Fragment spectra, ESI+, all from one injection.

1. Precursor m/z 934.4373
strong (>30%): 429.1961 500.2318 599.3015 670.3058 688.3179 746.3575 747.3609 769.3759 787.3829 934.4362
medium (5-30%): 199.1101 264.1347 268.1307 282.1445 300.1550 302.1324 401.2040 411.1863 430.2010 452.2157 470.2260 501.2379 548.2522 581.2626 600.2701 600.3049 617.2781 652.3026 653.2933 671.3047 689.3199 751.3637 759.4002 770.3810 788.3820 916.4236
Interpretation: Neutral losses: H2O to 916.4236, C6H10O4 to 788.3820. No confident formula. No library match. Elutes at 2.7 min.

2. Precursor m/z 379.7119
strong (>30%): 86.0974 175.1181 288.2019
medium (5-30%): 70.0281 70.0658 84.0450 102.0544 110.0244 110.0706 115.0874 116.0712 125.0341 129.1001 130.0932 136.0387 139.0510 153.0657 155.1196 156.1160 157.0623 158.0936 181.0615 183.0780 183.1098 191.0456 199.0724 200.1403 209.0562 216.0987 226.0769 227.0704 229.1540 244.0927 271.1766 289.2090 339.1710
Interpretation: Fragments with one fitting formula: 125.0341 C5H5N2O2+, 116.0712 C5H10NO2+, 115.0874 C5H11N2O+, 110.0706 C5H8N3+, 110.0244 C5H4NO2+, 102.0544 C4H8NO2+, 84.0450 C4H6NO+, 70.0658 C4H8N+, 70.0281 C3H4NO+. Often a marker: 110.0706 (histidine immonium), 84.0450 (glutamate or glutamine fragment); isomers are possible. No confident formula. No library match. Elutes at 3.0 min.

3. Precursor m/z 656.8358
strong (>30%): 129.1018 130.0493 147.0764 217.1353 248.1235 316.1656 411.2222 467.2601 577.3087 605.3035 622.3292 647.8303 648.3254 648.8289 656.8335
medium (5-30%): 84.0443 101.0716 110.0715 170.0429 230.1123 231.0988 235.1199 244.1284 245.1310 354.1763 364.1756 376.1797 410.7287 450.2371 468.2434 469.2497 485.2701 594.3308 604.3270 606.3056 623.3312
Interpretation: Fragments with one fitting formula: 147.0764 C5H11N2O3+, 130.0493 C5H8NO3+, 101.0716 C4H9N2O+, 84.0443 C4H6NO+. Often a marker: 84.0443 (glutamate or glutamine fragment); isomers are possible. No confident formula. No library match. Elutes at 3.1 min.

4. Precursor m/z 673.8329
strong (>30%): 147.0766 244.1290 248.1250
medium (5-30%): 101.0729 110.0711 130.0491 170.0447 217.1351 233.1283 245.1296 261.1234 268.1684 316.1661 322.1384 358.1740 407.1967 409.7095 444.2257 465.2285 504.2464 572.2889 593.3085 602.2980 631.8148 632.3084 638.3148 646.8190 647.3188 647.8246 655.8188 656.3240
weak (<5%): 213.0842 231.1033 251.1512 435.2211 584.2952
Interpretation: Fragments with one fitting formula: 147.0766 C5H11N2O3+, 110.0711 C5H8N3+. No confident formula. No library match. Elutes at 3.2 min.

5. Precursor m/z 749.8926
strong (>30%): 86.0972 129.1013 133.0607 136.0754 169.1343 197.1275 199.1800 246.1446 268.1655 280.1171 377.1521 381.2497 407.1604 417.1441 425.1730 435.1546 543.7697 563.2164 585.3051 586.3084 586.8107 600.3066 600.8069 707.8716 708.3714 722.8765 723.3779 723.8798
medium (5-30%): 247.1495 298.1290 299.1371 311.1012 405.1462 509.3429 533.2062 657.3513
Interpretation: Fragments with one fitting formula: 169.1343 C9H17N2O+, 86.0972 C5H12N+. Often a marker: 86.0972 (leucine or isoleucine immonium); isomers are possible. No confident formula. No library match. Elutes at 3.6 min.

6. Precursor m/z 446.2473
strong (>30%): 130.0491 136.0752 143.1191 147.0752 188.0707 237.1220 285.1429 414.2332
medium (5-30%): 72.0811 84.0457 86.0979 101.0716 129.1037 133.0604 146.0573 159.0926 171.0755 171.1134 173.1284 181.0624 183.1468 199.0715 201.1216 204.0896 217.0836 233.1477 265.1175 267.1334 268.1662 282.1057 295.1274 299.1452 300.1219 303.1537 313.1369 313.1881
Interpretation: Fragments with one fitting formula: 101.0716 C4H9N2O+, 72.0811 C4H10N+. No confident formula. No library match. Elutes at 3.7 min.

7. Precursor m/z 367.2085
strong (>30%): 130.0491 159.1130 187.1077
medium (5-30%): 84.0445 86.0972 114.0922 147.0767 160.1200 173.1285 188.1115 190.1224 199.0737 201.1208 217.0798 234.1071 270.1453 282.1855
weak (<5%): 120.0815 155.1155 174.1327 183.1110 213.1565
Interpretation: Fragments with one fitting formula: 159.1130 C7H15N2O2+, 147.0767 C5H11N2O3+, 114.0922 C6H12NO+, 86.0972 C5H12N+, 84.0445 C4H6NO+. Often a marker: 86.0972 (leucine or isoleucine immonium); isomers are possible. No confident formula. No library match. Elutes at 3.7 min.

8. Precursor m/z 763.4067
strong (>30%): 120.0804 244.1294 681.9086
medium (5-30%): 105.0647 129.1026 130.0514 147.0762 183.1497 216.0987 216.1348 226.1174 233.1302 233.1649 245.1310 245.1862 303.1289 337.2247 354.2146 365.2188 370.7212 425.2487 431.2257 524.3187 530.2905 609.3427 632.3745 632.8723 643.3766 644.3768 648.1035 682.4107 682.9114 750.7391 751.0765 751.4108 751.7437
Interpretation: Fragments with one fitting formula: 147.0762 C5H11N2O3+, 129.1026 C6H13N2O+, 120.0804 C8H10N+. Often a marker: 120.0804 (phenylalanine immonium); isomers are possible. No confident formula. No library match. Elutes at 4.5 min.

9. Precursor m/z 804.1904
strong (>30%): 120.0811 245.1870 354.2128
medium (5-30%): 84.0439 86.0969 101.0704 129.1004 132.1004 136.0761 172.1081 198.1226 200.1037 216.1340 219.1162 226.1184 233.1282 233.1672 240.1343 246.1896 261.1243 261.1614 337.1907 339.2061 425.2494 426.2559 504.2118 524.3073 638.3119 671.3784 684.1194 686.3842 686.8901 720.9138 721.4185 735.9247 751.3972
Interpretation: Fragments with one fitting formula: 172.1081 C7H14N3O2+, 136.0761 C8H10NO+, 120.0811 C8H10N+, 101.0704 C4H9N2O+, 86.0969 C5H12N+, 84.0439 C4H6NO+. Often a marker: 120.0811 (phenylalanine immonium), 86.0969 (leucine or isoleucine immonium), 84.0439 (glutamate or glutamine fragment); isomers are possible. No confident formula. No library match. Elutes at 4.5 min.

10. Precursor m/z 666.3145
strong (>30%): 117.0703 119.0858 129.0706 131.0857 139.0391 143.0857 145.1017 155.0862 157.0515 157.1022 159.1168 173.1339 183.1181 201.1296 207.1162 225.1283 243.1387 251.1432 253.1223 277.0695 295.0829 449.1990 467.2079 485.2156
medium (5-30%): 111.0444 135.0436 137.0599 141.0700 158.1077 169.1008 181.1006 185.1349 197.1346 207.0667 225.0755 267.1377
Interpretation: Tentatively Natamycin, CC1CC=CC=CC=CC=CC(OC2OC(C)C(O)C(N)C2O)CC2OC(O)(CC(O)CC3OC3C=CC(=O)O1)CC(O)C2C(=O)O (C33H47NO13, [M+H]+). Elutes at 4.8 min.
Structure candidates for C33H47NO13 [M+H]+, most likely first: Natamycin, CC1CC=CC=CC=CC=CC(OC2OC(C)C(O)C(N)C2O)CC2OC(O)(CC(O)CC3OC3C=CC(=O)O1)CC(O)C2C(=O)O 51%; CC1CC=CC=CC=CC=CC(OC2OC(C)C(O)C(N)C2O)CC(O)C(C(=O)O)C(O)CC(=O)CC(O)CC2OC2C=CC(=O)O1 23%; CC1CC=CC=CC=CC=CC(OC2OC(C)C(N)C(O)C2O)CC2OC(O)(CC(O)CC3OC3C=CC(=O)O1)CC(O)C2C(=O)O 13%; other 13%
Peaks: m/z 485.2156 C27H33O8+ loss of C6H15NO5; m/z 295.0829 C17H13NO4+•; m/z 277.0695 C14H13O6+; m/z 267.1377 C18H19O2+; m/z 253.1223 C17H17O2+; m/z 251.1432 C18H19O+; m/z 243.1387 C16H19O2+; m/z 225.1283 C16H17O+; m/z 225.0755 C11H13O5+; m/z 207.1162 C16H15+; m/z 181.1006 C14H13+; m/z 169.1008 C13H13+; m/z 159.1168 C12H15+; m/z 157.1022 C12H13+; m/z 157.0515 C10H7NO+•; m/z 155.0862 C12H11+; m/z 145.1017 C11H13+; m/z 143.0857 C11H11+; m/z 141.0700 C11H9+; m/z 139.0391 C7H7O3+; m/z 137.0599 C8H9O2+; m/z 135.0436 C8H7O2+; m/z 131.0857 C10H11+; m/z 129.0706 C10H9+; m/z 119.0858 C9H11+; m/z 117.0703 C9H9+; m/z 111.0444 C6H7O2+

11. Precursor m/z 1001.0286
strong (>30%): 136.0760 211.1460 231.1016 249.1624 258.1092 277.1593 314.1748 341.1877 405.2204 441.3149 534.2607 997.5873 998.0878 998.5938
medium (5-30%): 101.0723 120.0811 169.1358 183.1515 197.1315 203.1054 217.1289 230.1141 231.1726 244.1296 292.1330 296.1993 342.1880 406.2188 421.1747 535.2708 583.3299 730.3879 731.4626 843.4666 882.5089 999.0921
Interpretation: Fragments with one fitting formula: 136.0760 C8H10NO+, 120.0811 C8H10N+. Often a marker: 136.0760 (tyrosine immonium), 120.0811 (phenylalanine immonium); isomers are possible. No confident formula. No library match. Elutes at 5.0 min.

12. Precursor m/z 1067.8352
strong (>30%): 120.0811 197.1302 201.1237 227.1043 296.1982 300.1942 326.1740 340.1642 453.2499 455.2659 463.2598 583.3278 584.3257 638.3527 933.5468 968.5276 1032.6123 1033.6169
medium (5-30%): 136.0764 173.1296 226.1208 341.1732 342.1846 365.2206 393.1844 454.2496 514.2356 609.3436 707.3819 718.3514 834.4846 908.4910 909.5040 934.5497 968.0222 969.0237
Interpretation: Fragments with one fitting formula: 136.0764 C8H10NO+, 120.0811 C8H10N+. Often a marker: 136.0764 (tyrosine immonium), 120.0811 (phenylalanine immonium); isomers are possible. No confident formula. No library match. Elutes at 5.4 min.

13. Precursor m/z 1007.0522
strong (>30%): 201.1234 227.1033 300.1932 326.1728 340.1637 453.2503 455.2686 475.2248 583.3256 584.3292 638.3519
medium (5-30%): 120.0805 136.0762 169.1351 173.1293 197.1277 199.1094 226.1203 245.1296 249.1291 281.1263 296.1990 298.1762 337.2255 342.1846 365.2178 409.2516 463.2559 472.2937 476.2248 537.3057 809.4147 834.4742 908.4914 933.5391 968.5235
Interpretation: Fragments with one fitting formula: 136.0762 C8H10NO+, 120.0805 C8H10N+. Often a marker: 136.0762 (tyrosine immonium), 120.0805 (phenylalanine immonium); isomers are possible. No confident formula. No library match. Elutes at 5.5 min.

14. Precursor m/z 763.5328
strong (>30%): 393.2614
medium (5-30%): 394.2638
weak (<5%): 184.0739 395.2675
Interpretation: Ion formula probably C42H76NaO10+. Elutes at 8.5 min.
Peaks: m/z 393.2614 C21H38NaO5+

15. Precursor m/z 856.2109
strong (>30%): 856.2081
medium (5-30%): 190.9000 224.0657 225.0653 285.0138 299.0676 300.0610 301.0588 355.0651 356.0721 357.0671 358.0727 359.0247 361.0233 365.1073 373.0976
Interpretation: Ion formula probably C42H40NaO18+. What was isolated is the M+1 isotope of that ion. Elutes at 10.9 min.

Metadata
Species: Bos taurus (cow) with fermenting bacteria
Acquired on: maXis
Sample metadata: material: yogurt; method: C18 reverse phase, positive ESI, maXis Impact; extract: ethanol-water (19:1); brand: Sun Valley Dairy
Project: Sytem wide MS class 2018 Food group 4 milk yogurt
Keywords: yogurt, milk, food, GFOP
Repository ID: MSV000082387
